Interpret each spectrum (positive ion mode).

Scan(spectrum="S1", selectedIonMz=114.0659, peak_list=[(44.049, 1.000, "C2H6N+ (loss of C2H2N2O)"), (114.066, 0.862, "precursor"), (72.081, 0.699), (43.018, 0.228, "C2H3O+ (loss of C2H5N3)"), (58.065, 0.225, "C3H8N+ (loss of CN2O)")])
-> C4H8N3O+; most likely C4H7N3O as [M+H]+. No structure assigned. The spectrum may be mixed. Retention 10.9 min. CE 50.
Structure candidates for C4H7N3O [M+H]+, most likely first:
Creatinine, CN1CC(=O)NC1=N, p=26%
something else, p=74%

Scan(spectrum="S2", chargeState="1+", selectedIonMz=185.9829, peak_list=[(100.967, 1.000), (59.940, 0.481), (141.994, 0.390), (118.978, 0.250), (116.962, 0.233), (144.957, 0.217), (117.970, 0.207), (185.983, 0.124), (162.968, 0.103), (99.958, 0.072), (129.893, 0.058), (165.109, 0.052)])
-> Likely inorganic or metal-containing ion. Retention 10.9 min. CE 50.

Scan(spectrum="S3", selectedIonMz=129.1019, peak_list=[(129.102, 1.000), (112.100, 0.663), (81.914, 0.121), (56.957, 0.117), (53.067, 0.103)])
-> Best ion formula, uncertain: C6H13N2O+. Retention 10.9 min. CE 50.

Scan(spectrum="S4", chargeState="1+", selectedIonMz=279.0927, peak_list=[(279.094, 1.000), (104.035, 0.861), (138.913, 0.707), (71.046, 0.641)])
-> Best ion formula, uncertain: C18H16OP+. A better scan would help confirm this. Much of the strong signal is not assigned to this ion. Retention 10.9 min. CE 50.

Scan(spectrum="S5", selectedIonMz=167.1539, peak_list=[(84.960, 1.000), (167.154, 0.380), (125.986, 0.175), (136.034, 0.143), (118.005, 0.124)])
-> Likely inorganic or metal-containing ion. A better scan would help confirm this. The spectrum may be mixed. Retention 10.9 min. CE 50.

Scan(spectrum="S6", selectedIonMz=103.1227, peak_list=[(86.097, 1.000, "C5H12N+ (loss of NH3)"), (58.065, 0.816, "C3H8N+ (loss of C2H7N)"), (103.124, 0.293, "precursor"), (56.901, 0.217)])
-> C5H15N2+; most likely C5H14N2 as [M+H]+. No structure assigned. Class: Organonitrogen compounds. Retention 10.9 min. CE 50.
Structure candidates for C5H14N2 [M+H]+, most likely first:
Dimethylaminopropylamine, CN(C)CCCN, p=25%
N-Isopropylethylenediamine, CC(C)NCCN, p=11%
2-methylbutane-1,1-diamine, CCC(C)C(N)N, p=10%
something else, p=54%

Scan(spectrum="S7", selectedIonMz=132.1016, peak_list=[(86.096, 1.000, "C5H12N+ (loss of CH2O2)"), (69.070, 0.075, "C5H9+ (loss of CH5NO2)"), (75.052, 0.061), (44.049, 0.061, "C2H6N+ (loss of C4H8O2)")])
-> [M+H]+ of C6H13NO2; probably Leucine, CC(C)CC(N)C(=O)O or a near isomer. Class: Carboxylic acids and derivatives. Retention 10.9 min. CE 50.
Structure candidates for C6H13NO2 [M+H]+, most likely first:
Leucine, CC(C)CC(N)C(=O)O, p=82%
something else, p=18%

Scan(spectrum="S8", chargeState="1+", selectedIonMz=88.0755, peak_list=[(88.076, 1.000, "precursor"), (70.065, 0.396, "C4H8N+ (loss of H2O)"), (43.018, 0.195, "C2H3O+ (loss of C2H7N)"), (51.979, 0.060)])
-> C4H10NO+; most likely C4H9NO as [M+H]+. No structure assigned. Retention 10.9 min. CE 50.
Structure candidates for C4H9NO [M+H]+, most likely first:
3-aminobut-3-en-2-ol, C=C(N)C(C)O, p=7%
2-(1-Aziridinyl)ethanol, OCCN1CC1, p=6%
(1-methylaziridin-2-yl)methanol, CN1CC1CO, p=4%
something else, p=83%

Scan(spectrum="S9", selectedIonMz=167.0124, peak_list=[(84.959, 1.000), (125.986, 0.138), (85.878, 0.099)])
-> Likely inorganic or metal-containing ion. A better scan would help confirm this. Retention 10.9 min. CE 50.

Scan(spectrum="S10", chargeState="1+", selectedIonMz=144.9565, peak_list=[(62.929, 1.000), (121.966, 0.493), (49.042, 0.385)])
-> Likely inorganic or metal-containing ion. Retention 10.9 min. CE 50.

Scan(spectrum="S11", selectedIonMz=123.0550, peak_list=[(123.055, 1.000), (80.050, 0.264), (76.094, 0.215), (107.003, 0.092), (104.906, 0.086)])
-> C6H7N2O+; most likely C6H6N2O as [M+H]+. No structure assigned. Retention 10.8 min. CE 50.

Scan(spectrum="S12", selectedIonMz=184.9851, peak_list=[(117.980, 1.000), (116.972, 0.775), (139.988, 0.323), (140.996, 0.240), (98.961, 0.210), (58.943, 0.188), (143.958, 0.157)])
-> Likely inorganic or metal-containing ion. Retention 10.9 min. CE 50.

Scan(spectrum="S13", chargeState="1+", selectedIonMz=139.1227, peak_list=[(139.123, 1.000, "precursor"), (92.110, 0.152), (98.097, 0.119, "C6H12N+ (loss of C2H3N)"), (111.092, 0.070, "C6H11N2+ (loss of C2H4)"), (121.040, 0.068), (70.065, 0.067, "C4H8N+ (loss of C4H7N)"), (42.034, 0.045, "C2H4N+ (loss of C6H11N)")])
-> Composition C8H15N2+; not identified further. Retention 10.9 min. CE 50.

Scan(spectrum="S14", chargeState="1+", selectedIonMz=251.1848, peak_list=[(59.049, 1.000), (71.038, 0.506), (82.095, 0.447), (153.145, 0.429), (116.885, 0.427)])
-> Best ion formula, uncertain: C12H27O5+. A better scan would help confirm this. Much of the strong signal is not assigned to this ion. Retention 10.9 min. CE 50.

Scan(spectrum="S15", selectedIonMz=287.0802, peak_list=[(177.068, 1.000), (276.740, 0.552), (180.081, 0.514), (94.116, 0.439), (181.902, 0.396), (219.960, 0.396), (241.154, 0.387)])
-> Best ion formula, uncertain: C9H21O6P2+. A better scan would help confirm this. Much of the strong signal is not assigned to this ion. Retention 10.9 min. CE 50.

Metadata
Mass spectrometer: Thermo Orbitrap Exploris 240
Run type: blank
Study: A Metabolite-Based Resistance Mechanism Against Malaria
